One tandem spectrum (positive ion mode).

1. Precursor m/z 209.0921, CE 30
strong (>30%): 209.0933 [C10H13N2O3+ precursor] 181.0731 179.0302 125.0717 [C6H9N2O+ (C4H4O2 lost)] 109.0767 [C6H9N2+] 101.0603 [C5H9O2+] 86.0969 84.0449 [C4H6NO+] 70.0656 [C4H8N+] 55.0545 [C4H7+]
medium (5-30%): 181.1348 181.0982 [C9H13N2O2+ (CO lost)] 175.1201 161.0195 150.0561 [C8H8NO2+ (C2H5NO lost)] 84.0812 [C5H10N+] 83.0497 [C5H7O+] 62.9821
Result: Likely formula C10H12N2O3 ([M+H]+, ion C10H13N2O3+).

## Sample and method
MS platform: Thermo Orbitrap Exploris 480
Extract: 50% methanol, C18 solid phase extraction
Material: feces
Clinical group: healthy control
Run details: chromatography: Reversed phase; CORTECS UPLC T3 (50 x 2.1mm, 1.6um); sample source: Fecal sample; condition: Control
Study: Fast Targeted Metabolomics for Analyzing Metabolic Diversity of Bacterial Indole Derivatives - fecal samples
